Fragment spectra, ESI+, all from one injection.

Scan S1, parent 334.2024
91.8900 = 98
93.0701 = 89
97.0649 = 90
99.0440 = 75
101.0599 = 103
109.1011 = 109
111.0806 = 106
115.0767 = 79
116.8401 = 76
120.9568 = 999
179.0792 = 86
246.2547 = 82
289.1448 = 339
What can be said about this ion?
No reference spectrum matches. No formula scored well. Mass differences fit C2H7N to 289.1448. Low-mass fragments fit 111.0806 C7H11O+, 109.1011 C8H13+, 101.0599 C5H9O2+, 99.0440 C5H7O2+, 97.0649 C6H9O+, 93.0701 C7H9+. Retention 10.7 min.

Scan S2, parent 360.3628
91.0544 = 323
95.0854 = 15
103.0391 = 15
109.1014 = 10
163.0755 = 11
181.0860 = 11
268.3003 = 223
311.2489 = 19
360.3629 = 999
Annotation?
[M]+ of C25H46N; probably Cetalkonium, CCCCCCCCCCCCCCCC[N+](C)(C)Cc1ccccc1 or a near isomer. Class: Benzene and substituted derivatives. (p = 0.80). Retention 10.7 min.
Chance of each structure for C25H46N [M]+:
Cetalkonium, CCCCCCCCCCCCCCCC[N+](C)(C)Cc1ccccc1 0.80
something else 0.20
Peak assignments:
360.3629 precursor
268.3003 C18H38N+ (C7H8 lost)
95.0854 C7H11+
91.0544 C7H7+

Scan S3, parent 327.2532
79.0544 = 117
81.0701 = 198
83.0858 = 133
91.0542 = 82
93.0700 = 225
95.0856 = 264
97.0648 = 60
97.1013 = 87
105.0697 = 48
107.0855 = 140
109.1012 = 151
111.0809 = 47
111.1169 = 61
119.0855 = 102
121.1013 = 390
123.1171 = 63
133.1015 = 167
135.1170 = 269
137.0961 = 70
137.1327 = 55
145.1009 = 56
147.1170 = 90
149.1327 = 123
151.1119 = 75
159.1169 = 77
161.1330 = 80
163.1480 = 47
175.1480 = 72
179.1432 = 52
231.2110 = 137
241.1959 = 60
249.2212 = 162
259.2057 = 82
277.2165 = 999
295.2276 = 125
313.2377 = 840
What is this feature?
C19H35O4+; most likely C19H34O4 as [M+H]+. No structure assigned. (p = 0.76). Retention 10.8 min.
Peak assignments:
313.2377 C18H33O4+ (CH2 lost)
295.2276 C18H31O3+ (CH4O lost)
277.2165 C18H29O2+ (CH6O2 lost)
259.2057 C18H27O+ (CH8O3 lost)
249.2212 C17H29O+ (C2H6O3 lost)
241.1959 C18H25+ (CH10O4 lost)
231.2110 C17H27+ (C2H8O4 lost)
179.1432 C12H19O+
175.1480 C13H19+
163.1480 C12H19+
161.1330 C12H17+
159.1169 C12H15+
151.1119 C10H15O+
149.1327 C11H17+
147.1170 C11H15+
145.1009 C11H13+
137.1327 C10H17+
137.0961 C9H13O+
135.1170 C10H15+
133.1015 C10H13+
123.1171 C9H15+
121.1013 C9H13+
119.0855 C9H11+
111.1169 C8H15+
111.0809 C7H11O+
109.1012 C8H13+
107.0855 C8H11+
105.0697 C8H9+
97.1013 C7H13+
97.0648 C6H9O+
95.0856 C7H11+
93.0700 C7H9+
91.0542 C7H7+
83.0858 C6H11+
81.0701 C6H9+
79.0544 C6H7+

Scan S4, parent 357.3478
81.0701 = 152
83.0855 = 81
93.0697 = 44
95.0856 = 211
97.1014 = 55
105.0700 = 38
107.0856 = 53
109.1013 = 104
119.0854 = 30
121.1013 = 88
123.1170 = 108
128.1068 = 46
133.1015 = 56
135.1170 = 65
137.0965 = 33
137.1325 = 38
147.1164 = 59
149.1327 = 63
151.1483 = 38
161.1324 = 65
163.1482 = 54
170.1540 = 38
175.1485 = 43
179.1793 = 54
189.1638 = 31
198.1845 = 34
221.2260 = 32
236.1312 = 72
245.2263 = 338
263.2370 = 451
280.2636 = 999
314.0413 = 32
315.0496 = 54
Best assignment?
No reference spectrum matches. Candidate ion formulas, none certain: C21H45N2O2+, score 0.26. Low-mass fragments fit 149.1327 C11H17+, 135.1170 C10H15+, 133.1015 C10H13+, 123.1170 C9H15+, 121.1013 C9H13+, 109.1013 C8H13+, 107.0856 C8H11+, 97.1014 C7H13+, 95.0856 C7H11+, 83.0855 C6H11+, 81.0701 C6H9+. Retention 10.8 min.

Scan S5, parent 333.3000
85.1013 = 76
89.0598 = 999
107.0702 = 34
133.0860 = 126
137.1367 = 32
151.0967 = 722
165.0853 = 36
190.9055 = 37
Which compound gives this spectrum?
[M+H]+ of C19H40O4; a weak lead is 2-[2-(2-tridecoxyethoxy)ethoxy]ethanol, CCCCCCCCCCCCCOCCOCCOCCO or something close to it. Class: Organooxygen compounds. (p = 0.61). Retention 11.0 min.
Chance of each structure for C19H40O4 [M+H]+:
2-[2-(2-tridecoxyethoxy)ethoxy]ethanol, CCCCCCCCCCCCCOCCOCCOCCO 0.61
2-[2-[2-(11-methyldodecoxy)ethoxy]ethoxy]ethanol, CC(C)CCCCCCCCCCOCCOCCOCCO 0.04
something else 0.35
Peak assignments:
151.0967 C6H15O4+
85.1013 C6H13+

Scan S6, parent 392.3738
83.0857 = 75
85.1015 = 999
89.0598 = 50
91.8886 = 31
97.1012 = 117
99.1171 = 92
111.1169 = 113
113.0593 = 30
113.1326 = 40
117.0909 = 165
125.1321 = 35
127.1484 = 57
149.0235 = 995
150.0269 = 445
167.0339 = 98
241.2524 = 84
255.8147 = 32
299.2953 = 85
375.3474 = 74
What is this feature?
C22H50NO4+; most likely C22H46O4 as [M+NH4]+. No structure assigned. Retention 11.7 min.

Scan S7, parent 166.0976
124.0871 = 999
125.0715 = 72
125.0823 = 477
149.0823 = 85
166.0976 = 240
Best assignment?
C8H12N3O+; most likely C8H11N3O as [M+H]+. No structure assigned. (p = 0.88). Retention 12.1 min.
Chance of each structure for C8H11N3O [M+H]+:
N-(2,5-dimethylpyrimidin-4-yl)acetamide, CC(=O)Nc1nc(C)ncc1C (in silico) 0.09
CC(=O)Nc1cnc(C)nc1C (in silico) 0.04
CC(=O)Nc1nc(C)cnc1C (in silico) 0.04
something else 0.83
Peak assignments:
166.0976 precursor
125.0715 C6H9N2O+ (C2H3N lost)
124.0871 C6H10N3+ (C2H2O lost)

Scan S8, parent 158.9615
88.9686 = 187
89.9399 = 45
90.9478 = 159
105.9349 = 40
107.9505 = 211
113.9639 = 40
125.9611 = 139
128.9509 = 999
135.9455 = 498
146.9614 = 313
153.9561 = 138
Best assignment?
Reads as inorganic or metal-containing ion. (p = 0.80). Retention 13.3 min.

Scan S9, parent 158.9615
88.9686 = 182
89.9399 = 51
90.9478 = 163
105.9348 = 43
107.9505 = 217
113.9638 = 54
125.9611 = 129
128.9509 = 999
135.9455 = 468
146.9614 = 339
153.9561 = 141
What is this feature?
Reads as inorganic or metal-containing ion. (p = 0.80). Retention 13.4 min.

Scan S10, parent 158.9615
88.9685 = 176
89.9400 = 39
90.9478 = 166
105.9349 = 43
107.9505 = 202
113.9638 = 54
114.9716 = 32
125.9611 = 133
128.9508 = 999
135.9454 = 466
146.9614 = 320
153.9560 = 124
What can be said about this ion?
Reads as inorganic or metal-containing ion. (p = 0.80). Retention 13.5 min.

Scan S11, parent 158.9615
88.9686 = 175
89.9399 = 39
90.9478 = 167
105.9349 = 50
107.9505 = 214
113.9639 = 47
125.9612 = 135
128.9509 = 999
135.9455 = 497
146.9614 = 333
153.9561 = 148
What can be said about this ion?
Reads as inorganic or metal-containing ion. (p = 0.80). Retention 13.7 min.

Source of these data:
Source given for the study: Ocean Environmental Samples
Acquired on: Q Exactive
Sample metadata: method: Q Exactive LC-MS
Project: 220420 PlumesBlooms EnvMetabOrbi
Accession: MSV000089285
